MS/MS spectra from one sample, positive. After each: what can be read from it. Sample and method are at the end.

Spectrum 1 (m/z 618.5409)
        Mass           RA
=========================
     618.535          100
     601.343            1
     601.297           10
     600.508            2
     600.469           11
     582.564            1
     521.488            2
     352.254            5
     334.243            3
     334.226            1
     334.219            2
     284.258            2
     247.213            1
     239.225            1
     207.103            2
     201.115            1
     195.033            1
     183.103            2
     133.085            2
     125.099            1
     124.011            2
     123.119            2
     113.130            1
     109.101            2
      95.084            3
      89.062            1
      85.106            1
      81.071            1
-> Losses from the precursor: HCl to 582.564. Small ions: 81.071 C6H9+. Retention 11.3 min.

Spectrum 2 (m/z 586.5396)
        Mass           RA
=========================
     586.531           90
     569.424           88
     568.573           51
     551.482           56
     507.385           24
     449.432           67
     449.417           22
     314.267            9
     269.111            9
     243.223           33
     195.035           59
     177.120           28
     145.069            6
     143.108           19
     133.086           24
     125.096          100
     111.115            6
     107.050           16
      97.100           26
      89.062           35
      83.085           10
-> Small ions: 143.108 C8H15O2+, 111.115 C8H15+, 97.100 C7H13+, 83.085 C6H11+. Retention 11.4 min.

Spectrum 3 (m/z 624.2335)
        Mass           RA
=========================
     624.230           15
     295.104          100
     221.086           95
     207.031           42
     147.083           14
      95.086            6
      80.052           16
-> Likely siloxane background ion. Retention 11.4 min.

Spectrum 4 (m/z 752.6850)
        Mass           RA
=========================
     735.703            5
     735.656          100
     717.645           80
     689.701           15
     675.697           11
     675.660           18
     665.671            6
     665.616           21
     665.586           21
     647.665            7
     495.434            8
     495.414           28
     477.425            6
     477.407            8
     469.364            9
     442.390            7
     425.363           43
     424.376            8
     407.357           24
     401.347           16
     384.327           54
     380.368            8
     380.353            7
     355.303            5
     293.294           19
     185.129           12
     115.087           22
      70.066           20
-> Losses from the precursor: NH3 to 735.656, H2O + NH3 to 717.645. Small ions: 115.087 C5H11N2O+, 70.066 C4H8N+. Often a marker: 70.066 (proline immonium); isomers are possible. Retention 11.2 min.

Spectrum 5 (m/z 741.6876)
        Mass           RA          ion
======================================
     741.690           12 C48H89N2O3+ precursor
     723.698           11
     723.669           27
     682.688            8 C47H88NO+ loss of CHNO2
     682.648           73 C46H84NO2+ loss of C2H5NO
     681.679           10
     681.645            3
     681.632            5 C45H81N2O2+ loss of C3H8O
     664.649           37
     663.630            6
     646.633          100 C46H80N+ loss of C2H9NO3
     645.659            3
     645.632            7
     459.432            9 C30H55N2O+
     442.411            7
     442.384            5
     401.352            9 C26H45N2O+
     384.347            2
     384.317            6
     382.412            2
     382.391           19
     381.403            2
     381.381            9 C24H49N2O+
     365.354            2
     364.353            8
     105.073            3
     100.113            4
-> Ion formula probably C48H89N2O3+. Retention 11.4 min.

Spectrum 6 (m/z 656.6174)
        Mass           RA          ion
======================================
     656.616           14 C40H82NO5+ precursor
     639.598           15 C40H79O5+ loss of NH3
     639.575           34
     621.555           14
     384.325           33
     375.337            5
     358.309           14  C24H40NO+
     358.300            5
     339.321           60
     283.263          100  C18H35O2+
     265.250           61
     264.268            7   C18H34N+
     247.241           19    C18H31+
     213.183            8
     205.196            6    C15H25+
     199.168            4
     163.140            3
     157.124            5   C9H17O2+
     153.131            3
     135.116            8    C10H15+
     123.117            6     C9H15+
     117.067            6
     109.103           13     C8H13+
     107.087            3
      97.102            3
      85.104            6
      83.088            7
      81.075            2
-> Ion formula probably C40H82NO5+. Another ion of the same compound would help confirm this. Retention 11.2 min.

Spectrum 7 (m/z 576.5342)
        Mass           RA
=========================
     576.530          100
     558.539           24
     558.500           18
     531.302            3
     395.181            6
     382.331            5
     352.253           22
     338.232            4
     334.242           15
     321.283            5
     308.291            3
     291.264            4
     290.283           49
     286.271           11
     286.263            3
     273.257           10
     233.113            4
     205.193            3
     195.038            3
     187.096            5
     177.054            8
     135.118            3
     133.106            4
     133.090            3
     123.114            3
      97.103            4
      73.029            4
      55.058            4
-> Likely the lipid Cer 37:3;O2 (C37H69NO3, [M+H]+). Retention 11.3 min.

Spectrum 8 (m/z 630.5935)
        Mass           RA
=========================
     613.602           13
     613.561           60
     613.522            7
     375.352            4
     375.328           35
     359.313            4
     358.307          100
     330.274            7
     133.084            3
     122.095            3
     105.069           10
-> Likely formula C40H72N2O2 ([M+NH4]+, ion C40H76N3O2+). Retention 11.2 min.

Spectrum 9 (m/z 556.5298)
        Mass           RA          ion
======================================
     556.532           26 C34H70NO4+ precursor
     538.516          100 C34H68NO3+ loss of H2O
     520.511           11 C34H66NO2+ loss of 2 H2O
     284.295           12  C18H38NO+
     272.259            4 C16H34NO2+
     266.283           10   C18H36N+
     254.293            3
-> Likely the lipid Cer 34:0;O3 (C34H69NO4, [M+H]+). Retention 11.4 min.

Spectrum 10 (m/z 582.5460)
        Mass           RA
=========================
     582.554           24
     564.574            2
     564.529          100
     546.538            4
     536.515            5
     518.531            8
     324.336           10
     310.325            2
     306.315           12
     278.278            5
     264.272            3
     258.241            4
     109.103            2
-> Composition C36H72NO4+; not identified further. Retention 11.3 min.

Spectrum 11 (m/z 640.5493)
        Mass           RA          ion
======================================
     622.624           12
     605.573            2
     605.546            4
     605.511           34 C38H69O5+ loss of H2O + NH3
     605.441            2
     351.288           11  C22H39O3+
     340.327            6
     309.243          100  C19H33O3+
     308.292            2
     291.233           36  C19H31O2+
     284.263            2
     283.263            9  C18H35O2+
     266.256            3
     265.260            5
     263.239            5   C18H31O+
     248.246            3
     247.247            3
     237.222           14   C16H29O+
     219.209            8
     153.129            4
     137.134            4    C10H17+
     135.118            6    C10H15+
     121.102            2
     109.103            2
      97.103            3
      95.086            3
      83.086            2
      81.070            2
-> Likely formula C38H70O6 ([M+NH4]+, ion C38H74NO6+). Retention 11.2 min.

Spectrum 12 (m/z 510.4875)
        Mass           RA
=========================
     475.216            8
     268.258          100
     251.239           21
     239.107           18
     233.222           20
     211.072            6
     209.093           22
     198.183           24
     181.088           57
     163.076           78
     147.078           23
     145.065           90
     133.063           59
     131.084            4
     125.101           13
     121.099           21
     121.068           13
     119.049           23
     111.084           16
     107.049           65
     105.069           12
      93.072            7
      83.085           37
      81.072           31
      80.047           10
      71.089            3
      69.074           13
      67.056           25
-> Ion formula probably C32H64NO3+. Another ion of the same compound would help confirm this. Retention 11.3 min.

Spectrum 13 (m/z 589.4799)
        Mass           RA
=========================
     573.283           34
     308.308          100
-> Ion formula probably C35H66NaO5+. Retention 11.4 min.

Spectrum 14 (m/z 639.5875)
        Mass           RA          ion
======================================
     621.616           90
     621.577           50 C40H77O4+ loss of H2O
     401.350           73
     358.319           76
     339.328          100  C22H43O2+
     308.268           28
     283.263           78  C18H35O2+
     265.260           13
     265.243           26
     247.243           88    C18H31+
     135.116            9    C10H15+
     109.101           13     C8H13+
-> Ion formula probably C40H79O5+. This scan alone may not settle the call. Retention 11.2 min.

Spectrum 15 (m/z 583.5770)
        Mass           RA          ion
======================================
     583.571            6
     565.547          100
     565.527           43
     520.509           38 C34H66NO2+ loss of C2H9NO
     507.543           17
     264.264           31
     123.117            6     C9H15+
     121.103            3
      74.098           10
-> A weak lead: Cer 36:1;O2, C36H71NO3, [M+NH4]+. Another ion of the same compound would help confirm this. Retention 11.3 min.

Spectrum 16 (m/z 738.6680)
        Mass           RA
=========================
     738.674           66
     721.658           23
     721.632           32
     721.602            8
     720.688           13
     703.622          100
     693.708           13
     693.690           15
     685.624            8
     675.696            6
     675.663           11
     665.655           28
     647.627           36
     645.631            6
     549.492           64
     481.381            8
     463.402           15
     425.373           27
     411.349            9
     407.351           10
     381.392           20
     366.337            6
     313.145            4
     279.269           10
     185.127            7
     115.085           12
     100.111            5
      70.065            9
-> Small ions: 100.111 C6H14N+, 70.065 C4H8N+. Retention 11.2 min.

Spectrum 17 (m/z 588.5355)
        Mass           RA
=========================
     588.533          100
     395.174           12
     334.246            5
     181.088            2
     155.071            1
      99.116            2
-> Ion formula probably C38H70NO3+. Another ion of the same compound would help confirm this. Retention 11.3 min.

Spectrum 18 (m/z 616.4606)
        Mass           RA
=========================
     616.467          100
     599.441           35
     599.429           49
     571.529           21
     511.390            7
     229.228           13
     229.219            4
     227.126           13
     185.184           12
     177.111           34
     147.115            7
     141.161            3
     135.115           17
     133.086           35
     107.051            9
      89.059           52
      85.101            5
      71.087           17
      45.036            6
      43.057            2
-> Small ions: 89.059 C4H9O2+, 85.101 C6H13+, 71.087 C5H11+. Often a marker: 89.059 (polyethylene glycol unit); isomers are possible. Retention 11.2 min.

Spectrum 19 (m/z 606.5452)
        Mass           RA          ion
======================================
     606.548           10 C38H72NO4+ precursor
     604.534           21
     588.537          100 C38H70NO3+ loss of H2O
     588.457            5
     570.561           14
     570.533           10
     570.505           12
     552.524           21
     540.520           10 C37H66NO+ loss of CH6O3
     380.317           11 C23H42NO3+
     362.304           27 C23H40NO2+
     322.313            6  C21H40NO+
     304.299           46   C21H38N+
     287.272            7    C21H35+
     266.251           32
     264.156           15
     263.177            9
     247.244            7    C18H31+
     210.112            6 C11H16NO3+
     208.102            3
     207.104            8
     207.098            5
     177.132            4
     177.118            6
     107.084            4     C8H11+
      96.080            6    C6H10N+
      95.090            4
      83.088            4
-> Ion formula probably C38H72NO4+. Retention 11.4 min.

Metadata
Source given for the study: unidentified soil organisms
Acquired on: TripleTOF 5600
Run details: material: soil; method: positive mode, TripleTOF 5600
Title: Nitrogen deposition soil samples
